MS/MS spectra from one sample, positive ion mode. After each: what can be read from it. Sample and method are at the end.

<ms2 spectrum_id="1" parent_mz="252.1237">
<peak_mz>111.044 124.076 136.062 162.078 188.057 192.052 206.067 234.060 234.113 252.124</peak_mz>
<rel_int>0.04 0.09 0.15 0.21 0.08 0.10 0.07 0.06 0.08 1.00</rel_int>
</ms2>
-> Best ion formula, uncertain: C13H18NO4+. A better scan would help confirm this. Retention time: 1.0 min.

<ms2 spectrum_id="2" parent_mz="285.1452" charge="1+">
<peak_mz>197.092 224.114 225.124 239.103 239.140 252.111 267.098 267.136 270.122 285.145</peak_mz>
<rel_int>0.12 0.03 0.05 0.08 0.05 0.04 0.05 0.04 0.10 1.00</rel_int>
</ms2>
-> Likely Palythene, CC=CNC1=C(OC)C(=NCC(=O)O)CC(O)(CO)C1 (C13H20N2O5, [M+H]+). Confidence 0.72. Retention time: 1.0 min.
Peaks:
197.092: C9H13N2O3+
225.124: C11H17N2O3+ (piece *N=C1CC(O)(CO)CC(NC=CC)=C1OC)
239.103: C11H15N2O4+
239.140: C12H19N2O3+
252.111: C12H16N2O4+•
270.122: C12H18N2O5+•
285.145: C13H21N2O5+ precursor
Possible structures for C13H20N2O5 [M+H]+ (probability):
Palythene, CC=CNC1=C(OC)C(=NCC(=O)O)CC(O)(CO)C1: 0.72
not listed: 0.28

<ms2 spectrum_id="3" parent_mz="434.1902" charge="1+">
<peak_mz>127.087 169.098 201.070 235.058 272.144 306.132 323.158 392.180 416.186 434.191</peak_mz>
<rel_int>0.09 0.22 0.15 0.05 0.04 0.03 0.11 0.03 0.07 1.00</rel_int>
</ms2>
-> Ion C17H32N5O4S2+, likely [M+H]+ of C17H31N5O4S2; structure open. Likely class: Carboxylic acids and derivatives. Confidence 0.83. Retention time: 1.1 min.
Peaks:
127.087: C6H11N2O+
169.098: C8H13N2O2+
272.144: C12H22N3O2S+
323.158: C12H27N4O2S2+
392.180: C15H30N5O3S2+
434.191: C17H32N5O4S2+ precursor

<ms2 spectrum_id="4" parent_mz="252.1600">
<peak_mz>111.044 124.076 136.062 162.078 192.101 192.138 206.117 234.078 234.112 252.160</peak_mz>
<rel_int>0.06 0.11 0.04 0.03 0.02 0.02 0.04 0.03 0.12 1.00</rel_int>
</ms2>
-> Best ion formula, uncertain: C14H22NO3+. Confidence 0.69. Retention time: 1.1 min.
Peaks:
111.044: C6H7O2+
124.076: C7H10NO+
192.138: C12H18NO+
206.117: C12H16NO2+
252.160: C14H22NO3+ precursor

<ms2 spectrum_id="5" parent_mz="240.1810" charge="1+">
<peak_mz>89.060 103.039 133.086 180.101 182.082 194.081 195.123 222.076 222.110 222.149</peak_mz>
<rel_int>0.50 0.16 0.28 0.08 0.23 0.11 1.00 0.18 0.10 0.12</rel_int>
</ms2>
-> Ion C10H26NO5+, likely [M+NH4]+ of C10H22O5; structure open. A better scan would help confirm this. Confidence 0.85. Retention time: 1.1 min.
Peaks:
89.060: C4H9O2+
103.039: C4H7O3+
195.123: C8H19O5+

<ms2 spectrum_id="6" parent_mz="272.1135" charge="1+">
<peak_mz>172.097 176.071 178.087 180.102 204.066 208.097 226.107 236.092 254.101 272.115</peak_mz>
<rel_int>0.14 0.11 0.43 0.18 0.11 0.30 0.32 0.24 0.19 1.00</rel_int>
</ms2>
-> Precursor loses 2 H2O to 236.092, CH2O2 + H2O to 208.097. Fragments with one fitting formula: 172.097 C8H14NO3+. Retention time: 1.1 min.

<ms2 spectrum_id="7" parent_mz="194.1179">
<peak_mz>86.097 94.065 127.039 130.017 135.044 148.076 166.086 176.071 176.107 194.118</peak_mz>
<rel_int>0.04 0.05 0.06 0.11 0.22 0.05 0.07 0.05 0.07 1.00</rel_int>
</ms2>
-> Ion C11H16NO2+, likely [M+H]+ of C11H15NO2; structure open. Confidence 0.85. Retention time: 1.1 min.
Peaks:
86.097: C5H12N+
94.065: C6H8N+
135.044: C8H7O2+
148.076: C9H10NO+
166.086: C9H12NO2+
176.107: C11H14NO+
194.118: C11H16NO2+ precursor

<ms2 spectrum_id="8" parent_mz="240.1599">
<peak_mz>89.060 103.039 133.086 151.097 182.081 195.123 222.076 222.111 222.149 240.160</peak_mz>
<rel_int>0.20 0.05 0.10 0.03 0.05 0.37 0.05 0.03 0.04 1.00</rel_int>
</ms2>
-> Best ion formula, uncertain: C13H22NO3+. A better scan would help confirm this. Confidence 0.86. Retention time: 1.1 min.
Peaks:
103.039: C4H7O3+
182.081: C9H12NO3+
222.149: C13H20NO2+
240.160: C13H22NO3+ precursor

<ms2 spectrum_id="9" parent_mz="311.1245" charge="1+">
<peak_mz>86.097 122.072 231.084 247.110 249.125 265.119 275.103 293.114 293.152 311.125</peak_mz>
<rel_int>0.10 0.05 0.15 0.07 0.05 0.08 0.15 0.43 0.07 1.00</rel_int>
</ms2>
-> Ion C14H19N2O6+, likely [M+H]+ of C14H18N2O6; structure open. Likely class: Carboxylic acids and derivatives. Confidence 0.84. Retention time: 1.2 min.
Peaks:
86.097: C5H12N+
249.125: C13H17N2O3+
265.119: C13H17N2O4+
275.103: C14H15N2O4+
293.114: C14H17N2O5+
311.125: C14H19N2O6+ precursor

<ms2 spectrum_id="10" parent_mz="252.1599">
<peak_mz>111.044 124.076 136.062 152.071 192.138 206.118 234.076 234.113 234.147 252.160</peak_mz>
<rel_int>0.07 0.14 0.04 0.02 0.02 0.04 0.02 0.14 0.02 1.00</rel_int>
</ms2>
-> Best ion formula, uncertain: C14H22NO3+. Confidence 0.69. Retention time: 1.2 min.
Peaks:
111.044: C6H7O2+
124.076: C7H10NO+
152.071: C8H10NO2+
192.138: C12H18NO+
206.118: C12H16NO2+
252.160: C14H22NO3+ precursor

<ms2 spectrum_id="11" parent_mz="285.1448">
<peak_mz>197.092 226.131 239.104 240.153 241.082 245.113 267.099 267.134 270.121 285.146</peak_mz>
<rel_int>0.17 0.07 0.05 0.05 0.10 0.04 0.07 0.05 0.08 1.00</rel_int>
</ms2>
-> Likely Palythene, CC=CNC1=C(OC)C(=NCC(=O)O)CC(O)(CO)C1 (C13H20N2O5, [M+H]+). Likely class: Carboxylic acids and derivatives. Confidence 0.75. Retention time: 1.2 min.
Peaks:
197.092: C9H13N2O3+
226.131: C11H18N2O3+•
241.082: C10H13N2O5+
245.113: C10H17N2O5+
267.134: C13H19N2O4+
270.121: C12H18N2O5+•
285.146: C13H21N2O5+ precursor
Possible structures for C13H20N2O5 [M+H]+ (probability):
Palythene, CC=CNC1=C(OC)C(=NCC(=O)O)CC(O)(CO)C1: 0.75
not listed: 0.25

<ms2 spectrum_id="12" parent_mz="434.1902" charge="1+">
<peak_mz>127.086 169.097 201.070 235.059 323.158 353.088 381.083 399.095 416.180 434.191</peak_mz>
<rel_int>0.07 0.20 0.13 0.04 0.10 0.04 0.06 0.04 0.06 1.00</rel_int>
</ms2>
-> Best ion formula, uncertain: C17H32N5O4S2+. Confidence 0.53. Retention time: 1.3 min.
Peaks:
127.086: C6H11N2O+
169.097: C8H13N2O2+
235.059: C10H9N3O4+•
416.180: C17H30N5O3S2+
434.191: C17H32N5O4S2+ precursor

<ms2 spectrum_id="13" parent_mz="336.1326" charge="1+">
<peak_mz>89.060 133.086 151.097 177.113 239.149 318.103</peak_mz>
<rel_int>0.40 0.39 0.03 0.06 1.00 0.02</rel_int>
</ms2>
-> Tentatively O=S(=O)(O)OCCOCCOCCOCCOCCO (C10H22O9S, [M+NH4]+). Confidence 0.69. Retention time: 1.3 min.
Peaks:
89.060: C4H9O2+
133.086: C6H13O3+
177.113: C8H17O4+
239.149: C10H23O6+
Possible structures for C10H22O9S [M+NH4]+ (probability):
O=S(=O)(O)OCCOCCOCCOCCOCCO: 0.69
not listed: 0.31

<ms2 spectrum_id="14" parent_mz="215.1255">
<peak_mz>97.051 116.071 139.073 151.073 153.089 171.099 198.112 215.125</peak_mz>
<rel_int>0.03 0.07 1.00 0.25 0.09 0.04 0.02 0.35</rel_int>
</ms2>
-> Tentatively 2-N,4-N-bis(methoxymethyl)-1,3,5-triazine-2,4,6-triamine, COCNc1nc(N)nc(NCOC)n1 or a related isomer (C7H14N6O2, [M+H]+). Confidence 0.51. Retention time: 1.3 min.
Possible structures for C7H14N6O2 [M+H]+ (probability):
2-N,2-N-bis(methoxymethyl)-1,3,5-triazine-2,4,6-triamine, COCN(COC)c1nc(N)nc(N)n1: 0.30
2-N,4-N-bis(methoxymethyl)-1,3,5-triazine-2,4,6-triamine, COCNc1nc(N)nc(NCOC)n1: 0.30
not listed: 0.40

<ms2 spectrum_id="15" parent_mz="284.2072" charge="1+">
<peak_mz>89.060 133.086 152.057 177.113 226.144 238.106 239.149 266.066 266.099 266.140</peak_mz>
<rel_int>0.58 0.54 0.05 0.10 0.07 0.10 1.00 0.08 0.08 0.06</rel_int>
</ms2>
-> Ion C12H30NO6+, likely [M+NH4]+ of C12H26O6; structure open. Likely class: Organooxygen compounds. Confidence 0.90. Retention time: 1.3 min.
Peaks:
89.060: C4H9O2+
133.086: C6H13O3+
239.149: C10H23O6+
Possible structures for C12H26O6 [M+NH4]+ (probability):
3,6,9,12,15-Pentaoxaheptadecan-1-ol, CCOCCOCCOCCOCCOCCO: 0.41
not listed: 0.59

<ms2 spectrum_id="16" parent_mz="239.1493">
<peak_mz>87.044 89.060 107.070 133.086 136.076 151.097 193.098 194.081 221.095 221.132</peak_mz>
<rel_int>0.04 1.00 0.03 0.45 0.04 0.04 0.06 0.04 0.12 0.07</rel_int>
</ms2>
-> Candidate ion formulas, none certain: C10H23O6+ (52% of fragment height). If right, neutral C10H22O6, [M+H]+. Under C10H23O6+: fragment formulas: 151.097 C6H15O4+, 133.086 C6H13O3+, 89.060 C4H9O2+. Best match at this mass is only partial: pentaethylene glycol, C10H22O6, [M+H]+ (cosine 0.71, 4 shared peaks). Retention time: 1.3 min.

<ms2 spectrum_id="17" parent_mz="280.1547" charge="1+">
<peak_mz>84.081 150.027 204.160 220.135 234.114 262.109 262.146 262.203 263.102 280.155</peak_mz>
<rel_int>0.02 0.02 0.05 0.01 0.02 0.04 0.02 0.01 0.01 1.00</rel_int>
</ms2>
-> Best ion formula, uncertain: C15H22NO4+. Confidence 0.80. Retention time: 1.3 min.
Peaks:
84.081: C5H10N+
220.135: C13H18NO2+
234.114: C13H16NO3+
280.155: C15H22NO4+ precursor

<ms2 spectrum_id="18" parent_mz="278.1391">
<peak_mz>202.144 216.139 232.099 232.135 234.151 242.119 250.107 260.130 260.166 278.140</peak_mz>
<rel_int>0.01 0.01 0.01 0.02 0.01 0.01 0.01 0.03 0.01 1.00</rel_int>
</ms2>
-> Composition C15H20NO4+; not identified further. Confidence 0.98. Retention time: 1.4 min.
Peaks:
216.139: C14H18NO+
242.119: C15H16NO2+
250.107: C13H16NO4+
278.140: C15H20NO4+ precursor

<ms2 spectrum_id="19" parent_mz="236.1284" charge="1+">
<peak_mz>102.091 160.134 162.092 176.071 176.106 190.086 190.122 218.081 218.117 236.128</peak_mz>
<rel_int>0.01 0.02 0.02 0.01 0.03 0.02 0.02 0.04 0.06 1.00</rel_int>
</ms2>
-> Ion C13H18NO3+, likely [M+H]+ of C13H17NO3; structure open. Confidence 0.71. Retention time: 1.4 min.
Peaks:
102.091: C5H12NO+
162.092: C10H12NO+
176.071: C10H10NO2+
176.106: C11H14NO+
190.086: C11H12NO2+
190.122: C12H16NO+
218.117: C13H16NO2+
236.128: C13H18NO3+ precursor

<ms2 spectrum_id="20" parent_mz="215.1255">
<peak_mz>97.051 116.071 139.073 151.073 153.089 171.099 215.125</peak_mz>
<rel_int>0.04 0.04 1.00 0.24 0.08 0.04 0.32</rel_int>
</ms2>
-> Tentatively 2-N,4-N-bis(methoxymethyl)-1,3,5-triazine-2,4,6-triamine, COCNc1nc(N)nc(NCOC)n1 or a related isomer (C7H14N6O2, [M+H]+). Confidence 0.51. Retention time: 1.4 min.
Possible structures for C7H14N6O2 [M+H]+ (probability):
2-N,2-N-bis(methoxymethyl)-1,3,5-triazine-2,4,6-triamine, COCN(COC)c1nc(N)nc(N)n1: 0.30
2-N,4-N-bis(methoxymethyl)-1,3,5-triazine-2,4,6-triamine, COCNc1nc(N)nc(NCOC)n1: 0.30
not listed: 0.40

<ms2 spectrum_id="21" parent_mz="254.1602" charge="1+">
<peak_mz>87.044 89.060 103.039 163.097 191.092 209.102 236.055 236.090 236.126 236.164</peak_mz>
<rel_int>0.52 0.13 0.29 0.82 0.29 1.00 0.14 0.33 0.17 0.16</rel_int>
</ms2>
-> Ion C10H24NO6+, likely [M+NH4]+ of C10H20O6; structure open. Confidence 0.78. Retention time: 1.4 min.
Peaks:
87.044: C4H7O2+
89.060: C4H9O2+
103.039: C4H7O3+
163.097: C7H15O4+
191.092: C8H15O5+
209.102: C8H17O6+

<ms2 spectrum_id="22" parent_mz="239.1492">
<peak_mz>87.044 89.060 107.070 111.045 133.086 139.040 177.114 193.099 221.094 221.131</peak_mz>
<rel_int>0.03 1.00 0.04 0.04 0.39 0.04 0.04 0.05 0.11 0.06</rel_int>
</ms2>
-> Candidate ion formulas, none certain: C10H23O6+ (54% of fragment height). If right, neutral C10H22O6, [M+H]+. Under C10H23O6+: main product ions: 133.086 C6H13O3+, 111.045 C6H7O2+, 89.060 C4H9O2+. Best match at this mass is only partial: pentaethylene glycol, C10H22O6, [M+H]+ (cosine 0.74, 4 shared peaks). Retention time: 1.4 min.

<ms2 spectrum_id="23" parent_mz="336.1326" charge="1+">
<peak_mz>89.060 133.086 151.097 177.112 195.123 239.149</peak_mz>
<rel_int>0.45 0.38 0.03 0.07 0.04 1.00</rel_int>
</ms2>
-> Tentatively O=S(=O)(O)OCCOCCOCCOCCOCCO (C10H22O9S, [M+NH4]+). Confidence 0.69. Retention time: 1.4 min.
Peaks:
89.060: C4H9O2+
133.086: C6H13O3+
177.112: C8H17O4+
239.149: C10H23O6+
Possible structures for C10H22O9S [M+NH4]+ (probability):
O=S(=O)(O)OCCOCCOCCOCCOCCO: 0.69
not listed: 0.31

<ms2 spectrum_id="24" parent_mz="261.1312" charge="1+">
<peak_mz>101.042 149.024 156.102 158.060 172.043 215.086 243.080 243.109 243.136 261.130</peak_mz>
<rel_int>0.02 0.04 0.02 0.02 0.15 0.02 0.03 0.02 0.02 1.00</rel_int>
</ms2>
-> Fragments with one fitting formula: 156.102 C8H14NO2+. Retention time: 1.5 min.

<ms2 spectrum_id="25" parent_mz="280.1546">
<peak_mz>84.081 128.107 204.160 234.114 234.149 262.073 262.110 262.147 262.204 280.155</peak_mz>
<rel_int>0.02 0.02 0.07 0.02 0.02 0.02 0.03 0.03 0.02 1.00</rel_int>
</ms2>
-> Best ion formula, uncertain: C15H22NO4+. Confidence 0.80. Retention time: 1.5 min.
Peaks:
84.081: C5H10N+
128.107: C7H14NO+
234.149: C14H20NO2+
280.155: C15H22NO4+ precursor

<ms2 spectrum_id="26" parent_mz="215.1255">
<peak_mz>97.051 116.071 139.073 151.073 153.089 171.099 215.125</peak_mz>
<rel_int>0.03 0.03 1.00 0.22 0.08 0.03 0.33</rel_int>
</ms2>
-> Tentatively 2-N,4-N-bis(methoxymethyl)-1,3,5-triazine-2,4,6-triamine, COCNc1nc(N)nc(NCOC)n1 or a related isomer (C7H14N6O2, [M+H]+). Confidence 0.51. Retention time: 1.5 min.
Possible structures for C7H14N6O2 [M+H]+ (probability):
2-N,2-N-bis(methoxymethyl)-1,3,5-triazine-2,4,6-triamine, COCN(COC)c1nc(N)nc(N)n1: 0.30
2-N,4-N-bis(methoxymethyl)-1,3,5-triazine-2,4,6-triamine, COCNc1nc(N)nc(NCOC)n1: 0.30
not listed: 0.40

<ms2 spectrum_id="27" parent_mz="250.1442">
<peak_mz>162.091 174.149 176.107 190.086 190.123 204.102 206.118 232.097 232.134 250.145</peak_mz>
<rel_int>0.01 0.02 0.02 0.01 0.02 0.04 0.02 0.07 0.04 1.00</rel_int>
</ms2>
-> Composition C14H20NO3+; not identified further. Confidence 1.00. Retention time: 1.5 min.
Peaks:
162.091: C10H12NO+
176.107: C11H14NO+
190.086: C11H12NO2+
190.123: C12H16NO+
204.102: C12H14NO2+
206.118: C12H16NO2+
232.134: C14H18NO2+
250.145: C14H20NO3+ precursor

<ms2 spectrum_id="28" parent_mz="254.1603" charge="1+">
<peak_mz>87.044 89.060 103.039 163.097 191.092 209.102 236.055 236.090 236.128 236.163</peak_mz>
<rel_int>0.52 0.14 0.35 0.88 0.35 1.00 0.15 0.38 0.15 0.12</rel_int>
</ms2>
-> Ion C10H24NO6+, likely [M+NH4]+ of C10H20O6; structure open. Confidence 0.78. Retention time: 1.5 min.
Peaks:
87.044: C4H7O2+
89.060: C4H9O2+
103.039: C4H7O3+
163.097: C7H15O4+
191.092: C8H15O5+
209.102: C8H17O6+

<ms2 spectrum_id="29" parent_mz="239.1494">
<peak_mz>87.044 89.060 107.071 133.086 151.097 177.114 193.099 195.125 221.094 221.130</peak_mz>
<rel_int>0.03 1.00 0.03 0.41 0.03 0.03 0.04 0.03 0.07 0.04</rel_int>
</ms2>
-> Candidate ion formulas, none certain: C10H23O6+ (56% of fragment height). If right, neutral C10H22O6, [M+H]+. Under C10H23O6+: fragments: 133.086 C6H13O3+, 89.060 C4H9O2+. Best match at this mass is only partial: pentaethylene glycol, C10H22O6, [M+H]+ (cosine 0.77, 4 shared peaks). Retention time: 1.5 min.

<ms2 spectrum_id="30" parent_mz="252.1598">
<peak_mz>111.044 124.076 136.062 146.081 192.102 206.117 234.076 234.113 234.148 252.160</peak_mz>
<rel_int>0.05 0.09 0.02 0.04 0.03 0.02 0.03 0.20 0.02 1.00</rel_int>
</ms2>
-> Best ion formula, uncertain: C14H22NO3+. Retention time: 1.5 min.

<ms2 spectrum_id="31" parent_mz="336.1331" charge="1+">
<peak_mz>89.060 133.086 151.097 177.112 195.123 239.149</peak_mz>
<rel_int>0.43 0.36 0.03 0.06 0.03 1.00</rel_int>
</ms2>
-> Tentatively O=S(=O)(O)OCCOCCOCCOCCOCCO (C10H22O9S, [M+NH4]+). Confidence 0.69. Retention time: 1.5 min.
Peaks:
89.060: C4H9O2+
133.086: C6H13O3+
177.112: C8H17O4+
239.149: C10H23O6+
Possible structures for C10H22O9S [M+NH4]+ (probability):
O=S(=O)(O)OCCOCCOCCOCCOCCO: 0.69
not listed: 0.31

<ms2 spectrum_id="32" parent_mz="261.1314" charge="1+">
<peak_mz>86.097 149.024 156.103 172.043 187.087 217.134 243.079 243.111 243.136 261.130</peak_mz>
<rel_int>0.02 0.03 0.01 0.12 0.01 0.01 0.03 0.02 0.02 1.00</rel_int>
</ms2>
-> Fragments with one fitting formula: 156.103 C8H14NO2+, 86.097 C5H12N+. Often a marker: 86.097 (leucine or isoleucine immonium); isomers are possible. Retention time: 1.6 min.

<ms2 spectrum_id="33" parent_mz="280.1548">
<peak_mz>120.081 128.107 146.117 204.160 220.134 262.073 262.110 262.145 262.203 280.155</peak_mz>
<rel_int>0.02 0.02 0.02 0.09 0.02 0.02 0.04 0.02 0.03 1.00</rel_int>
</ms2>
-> Best ion formula, uncertain: C15H22NO4+. Retention time: 1.6 min.

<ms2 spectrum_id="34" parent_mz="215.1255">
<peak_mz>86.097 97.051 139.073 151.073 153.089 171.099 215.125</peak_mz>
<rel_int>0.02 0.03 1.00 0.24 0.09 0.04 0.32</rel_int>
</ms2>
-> Tentatively 2-N,4-N-bis(methoxymethyl)-1,3,5-triazine-2,4,6-triamine, COCNc1nc(N)nc(NCOC)n1 or a related isomer (C7H14N6O2, [M+H]+). Confidence 0.51. Retention time: 1.6 min.
Possible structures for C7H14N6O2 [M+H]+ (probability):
2-N,2-N-bis(methoxymethyl)-1,3,5-triazine-2,4,6-triamine, COCN(COC)c1nc(N)nc(N)n1: 0.30
2-N,4-N-bis(methoxymethyl)-1,3,5-triazine-2,4,6-triamine, COCNc1nc(N)nc(NCOC)n1: 0.30
not listed: 0.40

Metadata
Source given for the study: environmental samples
MS platform: Q Exactive
Preparation in this study: Water and aerosol filter extracts cleaned up by PPL solid-phase extraction, analysed by non-targeted LC-MS/MS on a Q Exactive.
Material: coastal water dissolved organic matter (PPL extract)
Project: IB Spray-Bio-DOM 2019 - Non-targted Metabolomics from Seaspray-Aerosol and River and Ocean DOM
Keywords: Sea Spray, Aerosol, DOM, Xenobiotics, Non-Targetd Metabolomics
